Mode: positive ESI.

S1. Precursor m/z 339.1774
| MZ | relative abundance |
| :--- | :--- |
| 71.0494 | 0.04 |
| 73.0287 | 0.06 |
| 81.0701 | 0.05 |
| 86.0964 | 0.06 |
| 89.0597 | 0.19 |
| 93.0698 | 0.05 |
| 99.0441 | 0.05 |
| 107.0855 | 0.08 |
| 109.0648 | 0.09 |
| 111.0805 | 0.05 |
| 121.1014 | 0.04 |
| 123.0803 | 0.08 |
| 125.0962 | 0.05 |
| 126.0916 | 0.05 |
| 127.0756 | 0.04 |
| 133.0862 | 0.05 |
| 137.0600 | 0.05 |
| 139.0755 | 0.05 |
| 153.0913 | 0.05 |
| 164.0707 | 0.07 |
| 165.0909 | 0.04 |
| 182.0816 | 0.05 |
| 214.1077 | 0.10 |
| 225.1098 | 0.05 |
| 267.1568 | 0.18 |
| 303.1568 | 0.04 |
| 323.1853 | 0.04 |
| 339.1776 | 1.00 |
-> Neutral losses: 2 H2O to 303.1568. By mass alone: 153.0913 C9H13O2+, 137.0600 C8H9O2+, 133.0862 C6H13O3+, 127.0756 C7H11O2+, 126.0916 C7H12NO+, 125.0962 C8H13O+, 123.0803 C8H11O+, 121.1014 C9H13+, 111.0805 C7H11O+, 109.0648 C7H9O+, 107.0855 C8H11+, 99.0441 C5H7O2+, 93.0698 C7H9+, 89.0597 C4H9O2+, 86.0964 C5H12N+, 81.0701 C6H9+, 73.0287 C3H5O2+, 71.0494 C4H7O+. Commonly read as 133.0862 (polyethylene glycol unit), 89.0597 (polyethylene glycol unit), 86.0964 (leucine or isoleucine immonium), though other structures fit. Observed at 171 s.

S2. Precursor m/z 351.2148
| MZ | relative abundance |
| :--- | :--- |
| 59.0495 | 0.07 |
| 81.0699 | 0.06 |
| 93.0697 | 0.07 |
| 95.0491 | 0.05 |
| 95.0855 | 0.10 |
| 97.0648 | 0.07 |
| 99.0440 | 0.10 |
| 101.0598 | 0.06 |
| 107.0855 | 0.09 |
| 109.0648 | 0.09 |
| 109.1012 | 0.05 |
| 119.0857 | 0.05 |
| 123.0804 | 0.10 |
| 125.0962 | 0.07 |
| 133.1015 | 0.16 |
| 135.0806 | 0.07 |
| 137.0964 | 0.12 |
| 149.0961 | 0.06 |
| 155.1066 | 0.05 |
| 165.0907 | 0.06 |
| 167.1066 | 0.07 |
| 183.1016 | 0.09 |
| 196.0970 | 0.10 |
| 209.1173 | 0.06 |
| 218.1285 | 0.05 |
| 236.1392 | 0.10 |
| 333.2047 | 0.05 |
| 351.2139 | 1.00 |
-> Ion C18H32NaO5+, likely [M+Na]+ of C18H32O5; structure open. This scan alone may not settle the call. Observed at 180 s.
Peaks:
  m/z 351.2139 precursor
  m/z 333.2047 C18H30NaO4+
  m/z 209.1173 C12H17O3+
  m/z 183.1016 C10H15O3+
  m/z 167.1066 C10H15O2+
  m/z 165.0907 C10H13O2+
  m/z 155.1066 C9H15O2+
  m/z 149.0961 C10H13O+
  m/z 137.0964 C9H13O+
  m/z 135.0806 C9H11O+
  m/z 133.1015 C10H13+
  m/z 125.0962 C8H13O+
  m/z 123.0804 C8H11O+
  m/z 119.0857 C9H11+
  m/z 109.1012 C8H13+
  m/z 109.0648 C7H9O+
  m/z 107.0855 C8H11+
  m/z 101.0598 C5H9O2+
  m/z 99.0440 C5H7O2+
  m/z 97.0648 C6H9O+
  m/z 95.0855 C7H11+
  m/z 95.0491 C6H7O+
  m/z 93.0697 C7H9+
  m/z 81.0699 C6H9+
  m/z 59.0495 C3H7O+

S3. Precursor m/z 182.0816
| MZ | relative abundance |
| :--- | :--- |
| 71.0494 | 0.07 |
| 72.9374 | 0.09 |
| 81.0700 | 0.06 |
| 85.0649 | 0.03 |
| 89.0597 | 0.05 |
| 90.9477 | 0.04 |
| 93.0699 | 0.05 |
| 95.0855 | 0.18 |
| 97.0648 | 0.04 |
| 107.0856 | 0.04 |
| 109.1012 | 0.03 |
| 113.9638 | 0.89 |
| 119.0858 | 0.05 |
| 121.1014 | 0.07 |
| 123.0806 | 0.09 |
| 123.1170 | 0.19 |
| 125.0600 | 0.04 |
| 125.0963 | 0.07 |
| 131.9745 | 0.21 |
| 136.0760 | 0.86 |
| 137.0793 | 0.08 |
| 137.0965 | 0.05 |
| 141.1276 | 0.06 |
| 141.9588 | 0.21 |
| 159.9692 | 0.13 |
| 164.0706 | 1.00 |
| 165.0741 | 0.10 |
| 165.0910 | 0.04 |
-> Ion C9H12NO3+, likely [M+H]+ of C9H11NO3; structure open. Observed at 174 s.
Peaks:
  m/z 164.0706 C9H10NO2+
  m/z 136.0760 C8H10NO+
  m/z 125.0600 C7H9O2+
  m/z 123.0806 C8H11O+
  m/z 107.0856 C8H11+
  m/z 97.0648 C6H9O+
  m/z 95.0855 C7H11+
  m/z 93.0699 C7H9+
  m/z 89.0597 C4H9O2+
  m/z 81.0700 C6H9+
  m/z 71.0494 C4H7O+

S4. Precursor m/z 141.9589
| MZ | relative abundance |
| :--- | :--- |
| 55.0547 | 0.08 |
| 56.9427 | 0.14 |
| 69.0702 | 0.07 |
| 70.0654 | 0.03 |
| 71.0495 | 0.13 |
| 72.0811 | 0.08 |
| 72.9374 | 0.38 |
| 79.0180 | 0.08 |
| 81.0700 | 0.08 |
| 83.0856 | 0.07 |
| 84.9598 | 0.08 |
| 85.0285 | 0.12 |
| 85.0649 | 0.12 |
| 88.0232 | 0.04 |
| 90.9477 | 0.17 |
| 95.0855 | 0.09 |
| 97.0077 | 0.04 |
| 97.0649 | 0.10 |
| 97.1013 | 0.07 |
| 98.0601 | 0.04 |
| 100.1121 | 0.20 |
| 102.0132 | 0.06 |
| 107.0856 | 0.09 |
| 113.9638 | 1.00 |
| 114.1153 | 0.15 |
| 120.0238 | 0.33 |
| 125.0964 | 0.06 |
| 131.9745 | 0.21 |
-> Likely inorganic or metal-containing ion. Observed at 176 s.

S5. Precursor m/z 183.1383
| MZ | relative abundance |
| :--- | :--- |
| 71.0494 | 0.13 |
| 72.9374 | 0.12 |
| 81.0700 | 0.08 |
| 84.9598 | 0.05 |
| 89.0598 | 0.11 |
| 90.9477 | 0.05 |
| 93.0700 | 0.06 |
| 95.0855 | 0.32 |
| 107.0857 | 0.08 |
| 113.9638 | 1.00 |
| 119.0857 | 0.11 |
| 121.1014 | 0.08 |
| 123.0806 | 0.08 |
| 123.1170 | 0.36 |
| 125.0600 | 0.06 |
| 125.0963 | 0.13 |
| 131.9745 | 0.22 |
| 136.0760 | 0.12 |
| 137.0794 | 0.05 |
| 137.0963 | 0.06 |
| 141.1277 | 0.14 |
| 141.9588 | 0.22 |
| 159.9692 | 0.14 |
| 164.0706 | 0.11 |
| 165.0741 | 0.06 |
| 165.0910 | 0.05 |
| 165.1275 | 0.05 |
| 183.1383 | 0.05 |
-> Ion C11H19O2+, likely [M+H]+ of C11H18O2; structure open. Much of the strong signal is not assigned to this ion. Observed at 173 s.

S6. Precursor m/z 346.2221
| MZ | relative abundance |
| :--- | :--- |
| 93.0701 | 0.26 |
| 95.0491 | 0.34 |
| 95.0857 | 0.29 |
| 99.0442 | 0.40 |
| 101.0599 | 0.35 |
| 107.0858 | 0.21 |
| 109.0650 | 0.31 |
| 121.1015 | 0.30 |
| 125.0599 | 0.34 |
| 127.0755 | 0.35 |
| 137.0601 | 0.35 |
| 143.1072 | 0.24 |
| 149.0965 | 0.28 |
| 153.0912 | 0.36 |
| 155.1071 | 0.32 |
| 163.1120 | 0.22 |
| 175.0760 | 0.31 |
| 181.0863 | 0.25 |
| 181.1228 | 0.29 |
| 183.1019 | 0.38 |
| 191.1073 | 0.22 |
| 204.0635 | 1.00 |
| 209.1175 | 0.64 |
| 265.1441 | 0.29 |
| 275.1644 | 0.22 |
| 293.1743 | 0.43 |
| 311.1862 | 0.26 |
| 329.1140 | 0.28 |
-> Ion C17H32NO6+, likely [M+NH4]+ of C17H28O6; structure open. This scan alone may not settle the call. Observed at 174 s.
Peaks:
  m/z 311.1862 C17H27O5+
  m/z 293.1743 C17H25O4+
  m/z 275.1644 C17H23O3+
  m/z 265.1441 C15H21O4+
  m/z 183.1019 C10H15O3+
  m/z 181.1228 C11H17O2+
  m/z 181.0863 C10H13O3+
  m/z 175.0760 C11H11O2+
  m/z 163.1120 C11H15O+
  m/z 155.1071 C9H15O2+
  m/z 153.0912 C9H13O2+
  m/z 149.0965 C10H13O+
  m/z 143.1072 C8H15O2+
  m/z 137.0601 C8H9O2+
  m/z 127.0755 C7H11O2+
  m/z 125.0599 C7H9O2+
  m/z 121.1015 C9H13+
  m/z 109.0650 C7H9O+
  m/z 107.0858 C8H11+
  m/z 101.0599 C5H9O2+
  m/z 99.0442 C5H7O2+
  m/z 95.0857 C7H11+
  m/z 95.0491 C6H7O+
  m/z 93.0701 C7H9+

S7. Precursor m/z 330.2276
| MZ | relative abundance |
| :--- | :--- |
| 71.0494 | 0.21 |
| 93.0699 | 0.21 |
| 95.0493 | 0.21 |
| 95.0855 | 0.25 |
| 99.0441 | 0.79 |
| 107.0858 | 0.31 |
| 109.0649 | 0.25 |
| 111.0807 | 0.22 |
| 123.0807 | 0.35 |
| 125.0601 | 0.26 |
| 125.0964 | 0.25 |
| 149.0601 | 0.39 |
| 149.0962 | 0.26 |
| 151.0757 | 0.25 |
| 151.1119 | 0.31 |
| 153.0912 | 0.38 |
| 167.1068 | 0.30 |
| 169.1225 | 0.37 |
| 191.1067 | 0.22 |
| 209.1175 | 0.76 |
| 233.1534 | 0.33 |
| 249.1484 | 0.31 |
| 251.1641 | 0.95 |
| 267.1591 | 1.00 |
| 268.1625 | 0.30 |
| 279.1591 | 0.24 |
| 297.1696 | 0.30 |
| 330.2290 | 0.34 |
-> Tentative composition C17H32NO5+. Observed at 177 s.
Peaks:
  m/z 330.2290 precursor
  m/z 267.1591 C15H23O4+
  m/z 251.1641 C15H23O3+
  m/z 249.1484 C15H21O3+
  m/z 233.1534 C15H21O2+
  m/z 169.1225 C10H17O2+
  m/z 167.1068 C10H15O2+
  m/z 153.0912 C9H13O2+
  m/z 151.1119 C10H15O+
  m/z 151.0757 C9H11O2+
  m/z 149.0962 C10H13O+
  m/z 149.0601 C9H9O2+
  m/z 125.0964 C8H13O+
  m/z 125.0601 C7H9O2+
  m/z 123.0807 C8H11O+
  m/z 111.0807 C7H11O+
  m/z 109.0649 C7H9O+
  m/z 107.0858 C8H11+
  m/z 99.0441 C5H7O2+
  m/z 95.0855 C7H11+
  m/z 95.0493 C6H7O+
  m/z 93.0699 C7H9+
  m/z 71.0494 C4H7O+

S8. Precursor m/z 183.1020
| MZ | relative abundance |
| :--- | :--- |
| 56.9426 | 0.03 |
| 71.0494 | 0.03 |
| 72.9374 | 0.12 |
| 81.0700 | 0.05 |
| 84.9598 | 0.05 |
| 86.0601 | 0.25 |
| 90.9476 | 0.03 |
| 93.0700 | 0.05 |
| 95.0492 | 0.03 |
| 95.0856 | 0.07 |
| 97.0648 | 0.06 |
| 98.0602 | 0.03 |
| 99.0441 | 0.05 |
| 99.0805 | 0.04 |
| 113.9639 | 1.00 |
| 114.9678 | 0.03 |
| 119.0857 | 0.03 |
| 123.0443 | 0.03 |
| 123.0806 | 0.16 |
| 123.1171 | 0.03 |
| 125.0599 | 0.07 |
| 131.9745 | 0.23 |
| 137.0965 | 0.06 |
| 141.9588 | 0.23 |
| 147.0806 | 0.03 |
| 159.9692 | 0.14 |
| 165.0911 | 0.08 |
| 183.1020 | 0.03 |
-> Likely inorganic or metal-containing ion. Observed at 180 s.

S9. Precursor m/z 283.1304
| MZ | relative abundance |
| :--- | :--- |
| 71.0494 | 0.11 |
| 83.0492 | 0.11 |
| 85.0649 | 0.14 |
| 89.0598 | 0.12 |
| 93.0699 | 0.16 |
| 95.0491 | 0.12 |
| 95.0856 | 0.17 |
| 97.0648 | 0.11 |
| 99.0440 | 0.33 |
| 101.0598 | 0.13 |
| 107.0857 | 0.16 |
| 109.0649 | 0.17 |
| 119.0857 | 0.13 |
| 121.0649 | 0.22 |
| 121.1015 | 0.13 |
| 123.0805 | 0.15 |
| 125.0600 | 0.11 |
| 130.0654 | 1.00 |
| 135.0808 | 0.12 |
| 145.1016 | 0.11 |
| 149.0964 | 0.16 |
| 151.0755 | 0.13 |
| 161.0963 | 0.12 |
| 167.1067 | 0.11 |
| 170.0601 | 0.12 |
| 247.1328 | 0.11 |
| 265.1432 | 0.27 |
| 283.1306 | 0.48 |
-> By mass alone: 149.0964 C10H13O+, 145.1016 C11H13+, 135.0808 C9H11O+, 130.0654 C9H8N+, 125.0600 C7H9O2+, 123.0805 C8H11O+, 121.1015 C9H13+, 121.0649 C8H9O+, 119.0857 C9H11+, 109.0649 C7H9O+, 107.0857 C8H11+, 101.0598 C5H9O2+, 99.0440 C5H7O2+, 97.0648 C6H9O+, 95.0856 C7H11+, 95.0491 C6H7O+, 93.0699 C7H9+, 89.0598 C4H9O2+, 85.0649 C5H9O+, 83.0492 C5H7O+, 71.0494 C4H7O+. Commonly read as 130.0654 (indole methylene), though other structures fit. Observed at 172 s.

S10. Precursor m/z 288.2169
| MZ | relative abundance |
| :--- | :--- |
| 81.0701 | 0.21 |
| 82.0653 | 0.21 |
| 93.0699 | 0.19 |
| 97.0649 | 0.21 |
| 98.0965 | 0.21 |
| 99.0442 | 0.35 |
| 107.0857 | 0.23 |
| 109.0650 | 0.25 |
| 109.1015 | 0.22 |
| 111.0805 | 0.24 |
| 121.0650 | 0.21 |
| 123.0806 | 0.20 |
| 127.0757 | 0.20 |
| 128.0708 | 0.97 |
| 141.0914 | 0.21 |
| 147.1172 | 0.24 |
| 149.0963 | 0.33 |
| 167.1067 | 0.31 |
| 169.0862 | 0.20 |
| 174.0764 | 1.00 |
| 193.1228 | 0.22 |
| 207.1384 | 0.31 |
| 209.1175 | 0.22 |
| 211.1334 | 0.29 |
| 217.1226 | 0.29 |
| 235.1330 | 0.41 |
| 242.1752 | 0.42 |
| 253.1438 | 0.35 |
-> Tentative composition C15H30NO4+. Observed at 180 s.
Peaks:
  m/z 242.1752 C13H24NO3+
  m/z 211.1334 C12H19O3+
  m/z 207.1384 C13H19O2+
  m/z 193.1228 C12H17O2+
  m/z 174.0764 C7H12NO4+
  m/z 149.0963 C10H13O+
  m/z 147.1172 C11H15+
  m/z 141.0914 C8H13O2+
  m/z 127.0757 C7H11O2+
  m/z 123.0806 C8H11O+
  m/z 121.0650 C8H9O+
  m/z 111.0805 C7H11O+
  m/z 109.1015 C8H13+
  m/z 109.0650 C7H9O+
  m/z 107.0857 C8H11+
  m/z 99.0442 C5H7O2+
  m/z 97.0649 C6H9O+
  m/z 93.0699 C7H9+
  m/z 81.0701 C6H9+

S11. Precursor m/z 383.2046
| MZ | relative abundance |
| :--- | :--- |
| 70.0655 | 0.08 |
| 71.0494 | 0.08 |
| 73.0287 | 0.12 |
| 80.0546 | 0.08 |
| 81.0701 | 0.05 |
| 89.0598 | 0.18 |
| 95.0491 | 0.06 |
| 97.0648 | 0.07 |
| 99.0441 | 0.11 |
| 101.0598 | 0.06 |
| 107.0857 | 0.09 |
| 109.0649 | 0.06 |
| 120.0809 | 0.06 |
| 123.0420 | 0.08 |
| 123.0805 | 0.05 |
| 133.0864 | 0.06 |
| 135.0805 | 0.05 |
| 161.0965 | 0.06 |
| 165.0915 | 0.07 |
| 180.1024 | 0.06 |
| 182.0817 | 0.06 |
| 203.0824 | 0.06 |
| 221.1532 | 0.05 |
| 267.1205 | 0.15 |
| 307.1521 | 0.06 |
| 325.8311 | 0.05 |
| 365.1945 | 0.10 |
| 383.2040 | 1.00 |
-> Neutral losses: H2O to 365.1945. By mass alone: 165.0915 C10H13O2+, 135.0805 C9H11O+, 133.0864 C6H13O3+, 123.0805 C8H11O+, 120.0809 C8H10N+, 109.0649 C7H9O+, 107.0857 C8H11+, 101.0598 C5H9O2+, 99.0441 C5H7O2+, 97.0648 C6H9O+, 95.0491 C6H7O+, 89.0598 C4H9O2+, 81.0701 C6H9+, 73.0287 C3H5O2+, 71.0494 C4H7O+, 70.0655 C4H8N+. Commonly read as 133.0864 (polyethylene glycol unit), 120.0809 (phenylalanine immonium), 89.0598 (polyethylene glycol unit), though other structures fit. Observed at 178 s.

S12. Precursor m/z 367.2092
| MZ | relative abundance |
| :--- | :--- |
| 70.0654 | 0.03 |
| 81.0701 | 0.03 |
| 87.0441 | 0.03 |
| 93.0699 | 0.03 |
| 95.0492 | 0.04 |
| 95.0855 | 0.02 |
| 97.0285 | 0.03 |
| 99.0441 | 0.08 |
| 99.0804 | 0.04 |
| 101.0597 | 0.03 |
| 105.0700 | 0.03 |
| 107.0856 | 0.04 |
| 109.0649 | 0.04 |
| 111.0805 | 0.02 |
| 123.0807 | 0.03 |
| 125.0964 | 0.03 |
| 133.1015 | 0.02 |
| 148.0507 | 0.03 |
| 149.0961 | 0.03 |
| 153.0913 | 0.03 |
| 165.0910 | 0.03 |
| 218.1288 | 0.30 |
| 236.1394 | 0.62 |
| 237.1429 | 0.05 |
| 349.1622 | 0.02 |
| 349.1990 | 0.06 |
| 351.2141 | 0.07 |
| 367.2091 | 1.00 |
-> [M+Na]+ of C18H32O6; a weak lead is delta14-9-PhytoF, CCC(O)C=CC(O)C1CC(O)C(CCCCCCCC(=O)O)O1 or something close to it. Observed at 175 s.
Peaks:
  m/z 367.2091 precursor
  m/z 349.1990 C18H30NaO5+
  m/z 165.0910 C10H13O2+
  m/z 153.0913 C9H13O2+
  m/z 149.0961 C10H13O+
  m/z 125.0964 C8H13O+
  m/z 123.0807 C8H11O+
  m/z 109.0649 C7H9O+
  m/z 107.0856 C8H11+
  m/z 105.0700 C8H9+
  m/z 101.0597 C5H9O2+
  m/z 99.0804 C6H11O+
  m/z 99.0441 C5H7O2+
  m/z 97.0285 C5H5O2+
  m/z 95.0492 C6H7O+
  m/z 93.0699 C7H9+
  m/z 87.0441 C4H7O2+
  m/z 81.0701 C6H9+
Ranked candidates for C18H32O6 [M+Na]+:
  delta14-9-PhytoF, CCC(O)C=CC(O)C1CC(O)C(CCCCCCCC(=O)O)O1 0.13
  delta10-13-PhytoF, CCC1OC(C(O)C=CC(O)CCCCCCCC(=O)O)CC1O 0.06
  delta14-10-PhytoF, CCC(O)C=CC1OC(C(O)CCCCCCCC(=O)O)CC1O 0.06
  FA 18:2+4O, CCC(O)C1CC(O)C(C=CC(O)CCCCCCCC(=O)O)O1 0.06
  CCC(O)C1CC(O)C(CC=CCC(O)CCCCCC(=O)O)O1 0.05
  none of these 0.64

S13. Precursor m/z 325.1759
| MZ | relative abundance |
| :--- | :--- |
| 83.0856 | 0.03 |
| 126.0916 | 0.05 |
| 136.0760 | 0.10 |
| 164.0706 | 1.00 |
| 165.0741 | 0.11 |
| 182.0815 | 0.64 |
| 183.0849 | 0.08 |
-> Tentative composition C16H25N2O5+. This ion alone may not settle the call. Observed at 175 s.
Peaks:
  m/z 182.0815 C9H12NO3+
  m/z 164.0706 C9H10NO2+
  m/z 136.0760 C8H10NO+
  m/z 126.0916 C7H12NO+

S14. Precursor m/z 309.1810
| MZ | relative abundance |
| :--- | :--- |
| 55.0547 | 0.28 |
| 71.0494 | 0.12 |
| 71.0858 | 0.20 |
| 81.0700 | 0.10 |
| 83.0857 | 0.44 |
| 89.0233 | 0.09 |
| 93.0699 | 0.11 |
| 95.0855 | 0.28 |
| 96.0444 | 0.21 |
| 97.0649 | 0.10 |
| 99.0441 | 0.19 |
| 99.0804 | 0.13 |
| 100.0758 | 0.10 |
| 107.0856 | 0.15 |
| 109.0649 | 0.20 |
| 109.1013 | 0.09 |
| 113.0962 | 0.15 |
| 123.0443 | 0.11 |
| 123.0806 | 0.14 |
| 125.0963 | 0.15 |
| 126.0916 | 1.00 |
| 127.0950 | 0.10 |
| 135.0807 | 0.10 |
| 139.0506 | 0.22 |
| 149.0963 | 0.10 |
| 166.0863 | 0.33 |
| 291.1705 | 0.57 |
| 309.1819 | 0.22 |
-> Ion C16H25N2O4+, likely [M+H]+ of C16H24N2O4; structure open. This scan alone may not settle the call. Observed at 176 s.
Peaks:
  m/z 309.1819 precursor
  m/z 291.1705 C16H23N2O3+
  m/z 166.0863 C9H12NO2+
  m/z 149.0963 C10H13O+
  m/z 139.0506 C6H7N2O2+
  m/z 135.0807 C9H11O+
  m/z 126.0916 C7H12NO+
  m/z 125.0963 C8H13O+
  m/z 123.0806 C8H11O+
  m/z 123.0443 C7H7O2+
  m/z 113.0962 C7H13O+
  m/z 109.1013 C8H13+
  m/z 109.0649 C7H9O+
  m/z 107.0856 C8H11+
  m/z 100.0758 C5H10NO+
  m/z 99.0804 C6H11O+
  m/z 99.0441 C5H7O2+
  m/z 97.0649 C6H9O+
  m/z 96.0444 C5H6NO+
  m/z 95.0855 C7H11+
  m/z 93.0699 C7H9+
  m/z 89.0233 C3H5O3+
  m/z 83.0857 C6H11+
  m/z 81.0700 C6H9+
  m/z 71.0858 C5H11+
  m/z 71.0494 C4H7O+
  m/z 55.0547 C4H7+

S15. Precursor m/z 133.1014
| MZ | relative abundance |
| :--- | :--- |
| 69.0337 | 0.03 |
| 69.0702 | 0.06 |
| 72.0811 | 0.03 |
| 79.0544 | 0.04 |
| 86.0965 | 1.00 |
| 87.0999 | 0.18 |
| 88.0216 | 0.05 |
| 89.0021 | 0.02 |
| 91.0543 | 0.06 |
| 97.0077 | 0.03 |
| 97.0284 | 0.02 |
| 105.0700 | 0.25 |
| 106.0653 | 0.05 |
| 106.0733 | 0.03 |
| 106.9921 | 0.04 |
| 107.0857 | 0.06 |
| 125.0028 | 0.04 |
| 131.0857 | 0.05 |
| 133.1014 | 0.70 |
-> Neutral losses: C2H4 to 105.0700. By mass alone: 107.0857 C8H11+, 105.0700 C8H9+, 91.0543 C7H7+. Observed at 173 s.
